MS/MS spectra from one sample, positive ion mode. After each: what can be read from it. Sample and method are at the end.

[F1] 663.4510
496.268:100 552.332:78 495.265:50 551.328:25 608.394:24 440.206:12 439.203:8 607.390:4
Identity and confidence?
Likely Tris(2,4-di-tert-butylphenyl)phosphate, CC(C)(C)c1ccc(OP(=O)(Oc2ccc(C(C)(C)C)cc2C(C)(C)C)Oc2ccc(C(C)(C)C)cc2C(C)(C)C)c(C(C)(C)C)c1 (C42H63O4P, [M+H]+). Retention 21.2 min.

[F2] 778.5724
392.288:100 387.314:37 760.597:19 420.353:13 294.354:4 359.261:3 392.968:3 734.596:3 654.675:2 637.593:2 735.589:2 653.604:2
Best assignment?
Tentative composition C45H81NO7P+. Some main peaks are unassigned, so the spectrum may be mixed. Retention 22.2 min.

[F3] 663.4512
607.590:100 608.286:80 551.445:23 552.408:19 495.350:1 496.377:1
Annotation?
The ion is C42H64O4P+. This scan alone may not settle the call. Some main peaks are unassigned, so the spectrum may be mixed. Retention 20.9 min.

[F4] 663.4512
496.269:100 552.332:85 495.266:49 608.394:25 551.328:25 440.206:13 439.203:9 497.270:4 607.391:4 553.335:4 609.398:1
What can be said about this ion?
Likely Tris(2,4-di-tert-butylphenyl)phosphate, CC(C)(C)c1ccc(OP(=O)(Oc2ccc(C(C)(C)C)cc2C(C)(C)C)Oc2ccc(C(C)(C)C)cc2C(C)(C)C)c(C(C)(C)C)c1 (C42H63O4P, [M+H]+). Retention 20.8 min.

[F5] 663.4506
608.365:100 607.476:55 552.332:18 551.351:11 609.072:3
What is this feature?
The ion is C42H64O4P+. This scan alone may not settle the call. Some main peaks are unassigned, so the spectrum may be mixed. Retention 21.0 min.

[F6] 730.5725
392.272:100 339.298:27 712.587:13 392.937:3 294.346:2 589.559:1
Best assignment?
Tentative composition C41H81NO7P+. This scan alone may not settle the call. Retention 22.8 min.

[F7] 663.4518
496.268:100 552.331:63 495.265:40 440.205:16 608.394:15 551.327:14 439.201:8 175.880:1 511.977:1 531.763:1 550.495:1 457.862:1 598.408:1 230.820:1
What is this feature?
Likely Tris(2,4-di-tert-butylphenyl)phosphate, CC(C)(C)c1ccc(OP(=O)(Oc2ccc(C(C)(C)C)cc2C(C)(C)C)Oc2ccc(C(C)(C)C)cc2C(C)(C)C)c(C(C)(C)C)c1 (C42H63O4P, [M+H]+). Retention 21.3 min.

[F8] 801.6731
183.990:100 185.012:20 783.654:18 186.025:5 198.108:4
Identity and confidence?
Tentative composition C54H89O4+. Some main peaks are unassigned, so the spectrum may be mixed. Retention 22.8 min.

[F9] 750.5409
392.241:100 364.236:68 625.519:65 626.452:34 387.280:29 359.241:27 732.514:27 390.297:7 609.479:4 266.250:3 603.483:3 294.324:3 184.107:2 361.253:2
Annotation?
Tentative composition C43H77NO7P+. This scan alone may not settle the call. Confidence 0.81. Retention 20.7 min.

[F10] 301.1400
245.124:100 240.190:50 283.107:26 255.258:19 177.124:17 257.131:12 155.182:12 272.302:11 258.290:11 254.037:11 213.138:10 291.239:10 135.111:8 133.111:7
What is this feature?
Tentative composition C16H22NaO4+. This scan alone may not settle the call. Retention 22.5 min.

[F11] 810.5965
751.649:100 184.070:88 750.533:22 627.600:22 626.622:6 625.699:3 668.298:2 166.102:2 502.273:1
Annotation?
Tentative composition C46H85NO8P+. Some main peaks are unassigned, so the spectrum may be mixed. Retention 20.6 min.

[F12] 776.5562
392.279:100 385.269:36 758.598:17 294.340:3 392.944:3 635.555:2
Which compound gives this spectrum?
Likely formula C45H78NO7P ([M+H]+, ion C45H79NO7P+). Class: Glycerophospholipids. Confidence 0.87. Retention 21.3 min.

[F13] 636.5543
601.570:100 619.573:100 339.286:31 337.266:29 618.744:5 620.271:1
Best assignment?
Tentative composition C39H74NO5+. This scan alone may not settle the call. Some main peaks are unassigned, so the spectrum may be mixed. Retention 22.5 min.

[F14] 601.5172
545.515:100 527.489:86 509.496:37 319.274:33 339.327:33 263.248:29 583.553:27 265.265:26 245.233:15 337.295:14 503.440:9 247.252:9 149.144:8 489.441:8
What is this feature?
Tentative composition C39H69O4+. Some main peaks are unassigned, so the spectrum may be mixed. Retention 22.3 min.

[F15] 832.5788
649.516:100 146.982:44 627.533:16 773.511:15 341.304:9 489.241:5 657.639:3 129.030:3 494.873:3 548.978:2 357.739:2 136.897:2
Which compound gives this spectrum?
Tentatively the lipid PC 38:4 (C46H84NO8P, [M+Na]+). Confidence 0.50. Retention 20.4 min.

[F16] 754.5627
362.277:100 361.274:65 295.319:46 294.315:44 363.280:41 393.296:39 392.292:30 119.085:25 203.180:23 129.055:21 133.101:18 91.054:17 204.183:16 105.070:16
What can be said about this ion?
By mass alone: 133.101 C10H13+, 129.055 C6H9O3+, 119.085 C9H11+, 105.070 C8H9+, 91.054 C7H7+. Retention 21.6 min.

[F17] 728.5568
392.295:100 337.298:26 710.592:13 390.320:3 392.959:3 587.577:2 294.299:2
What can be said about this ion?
Tentatively the lipid PE 36:1 (C41H80NO8P, [M+H-H2O]+). This scan alone may not settle the call. Confidence 0.69. Retention 22.0 min.

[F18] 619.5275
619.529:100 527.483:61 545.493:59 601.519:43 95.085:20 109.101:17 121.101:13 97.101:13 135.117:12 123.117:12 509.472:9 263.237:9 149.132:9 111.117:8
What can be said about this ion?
Likely formula C39H70O5 ([M+H]+, ion C39H71O5+). Confidence 0.85. Retention 22.3 min.

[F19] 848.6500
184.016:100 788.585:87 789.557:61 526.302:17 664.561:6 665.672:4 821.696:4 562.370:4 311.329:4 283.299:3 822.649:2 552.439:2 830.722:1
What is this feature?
Tentative composition C50H91NO7P+. This scan alone may not settle the call. Some main peaks are unassigned, so the spectrum may be mixed. Retention 22.6 min.

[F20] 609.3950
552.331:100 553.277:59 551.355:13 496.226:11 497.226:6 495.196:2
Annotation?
Tentative composition C38H56O4P+. The selected precursor is its M+2 isotope peak. Retention 21.0 min.

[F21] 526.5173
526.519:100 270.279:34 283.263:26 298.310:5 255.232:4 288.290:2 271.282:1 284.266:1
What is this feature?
The ion is C33H68NO3+. This scan alone may not settle the call. Confidence 0.97. Retention 22.7 min.

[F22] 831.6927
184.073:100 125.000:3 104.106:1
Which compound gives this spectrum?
Likely formula C47H95N2O7P ([M+H]+, ion C47H96N2O7P+). Confidence 0.83. Retention 22.3 min.

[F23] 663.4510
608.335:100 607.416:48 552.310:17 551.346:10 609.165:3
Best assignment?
The ion is C42H64O4P+. This scan alone may not settle the call. Some main peaks are unassigned, so the spectrum may be mixed. Retention 21.2 min.

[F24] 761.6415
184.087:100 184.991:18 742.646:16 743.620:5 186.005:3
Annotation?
Tentatively the lipid SM 38:1;O2 (C43H87N2O6P, [M+H]+). The selected precursor is its M+2 isotope peak. Confidence 0.68. Retention 21.8 min.

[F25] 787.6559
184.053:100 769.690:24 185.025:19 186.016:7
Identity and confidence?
Tentative composition C45H90N2O6P+. The selected precursor is its M+2 isotope peak. Confidence 0.50. Retention 21.8 min.

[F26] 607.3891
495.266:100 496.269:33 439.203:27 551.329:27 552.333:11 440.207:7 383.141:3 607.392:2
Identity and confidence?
Likely formula C38H55O4P ([M+H]+, ion C38H56O4P+). Confidence 0.85. Retention 20.9 min.
Possible structures for C38H55O4P [M+H]+ (probability): CC(C)(C)c1ccc(OP(=O)(Oc2ccc(C(C)(C)C)cc2C(C)(C)C)Oc2ccc(C(C)(C)C)cc2C(C)(C)C)cc1 (in silico), p=20% | other, p=80%

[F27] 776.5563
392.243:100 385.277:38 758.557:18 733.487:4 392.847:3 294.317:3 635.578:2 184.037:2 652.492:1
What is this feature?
Tentative composition C45H79NO7P+. Retention 21.4 min.

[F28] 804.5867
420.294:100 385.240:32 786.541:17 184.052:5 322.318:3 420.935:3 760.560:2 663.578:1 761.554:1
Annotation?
The ion is C47H83NO7P+. This scan alone may not settle the call. Retention 22.6 min.

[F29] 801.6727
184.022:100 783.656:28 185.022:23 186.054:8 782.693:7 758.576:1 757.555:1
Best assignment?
Tentative composition C46H92N2O6P+. The selected precursor is its M+2 isotope peak. Retention 22.4 min.

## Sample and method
Source: Homo sapiens
Preparation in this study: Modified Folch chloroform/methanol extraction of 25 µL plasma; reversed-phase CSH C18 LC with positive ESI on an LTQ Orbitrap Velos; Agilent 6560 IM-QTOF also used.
Run details: method: LC-MS positive mode, Orbitrap Velos, CSH column; extract: modified Folch chloroform/methanol; material: plasma
Study: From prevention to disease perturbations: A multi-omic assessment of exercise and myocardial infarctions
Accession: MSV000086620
